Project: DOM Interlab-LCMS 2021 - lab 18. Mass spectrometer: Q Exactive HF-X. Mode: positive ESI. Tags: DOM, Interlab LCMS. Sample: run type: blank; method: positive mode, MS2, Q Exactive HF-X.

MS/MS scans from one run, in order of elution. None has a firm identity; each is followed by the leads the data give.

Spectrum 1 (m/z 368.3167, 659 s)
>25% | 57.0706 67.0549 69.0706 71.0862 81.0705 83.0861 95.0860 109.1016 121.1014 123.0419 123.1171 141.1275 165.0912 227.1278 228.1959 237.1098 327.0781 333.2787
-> Ion formula C22H42NO3+; adduct and structure open.
Peak formulas, by exact mass: 57.0706 C4H9+ | 67.0549 C5H7+ | 69.0706 C5H9+ | 71.0862 C5H11+ | 81.0705 C6H9+ | 83.0861 C6H11+ | 95.0860 C7H11+ | 109.1016 C8H13+ | 121.1014 C9H13+ | 123.1171 C9H15+ | 141.1275 C9H17O+ | 165.0912 C10H13O2+ | 228.1959 C13H26NO2+ loss of C9H16O

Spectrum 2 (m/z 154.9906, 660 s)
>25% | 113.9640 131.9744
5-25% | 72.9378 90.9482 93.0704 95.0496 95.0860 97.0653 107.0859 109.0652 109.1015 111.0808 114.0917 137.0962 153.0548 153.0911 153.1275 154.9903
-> Reads as iron adduct ion (FeC4H7N2O+).

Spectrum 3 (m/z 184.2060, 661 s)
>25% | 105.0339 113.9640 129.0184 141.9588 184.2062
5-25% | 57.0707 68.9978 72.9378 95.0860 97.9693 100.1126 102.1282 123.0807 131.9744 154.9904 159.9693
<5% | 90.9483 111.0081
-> Fragments with one fitting formula: 102.1282 C6H16N+, 100.1126 C6H14N+, 57.0707 C4H9+. No confident formula. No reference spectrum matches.
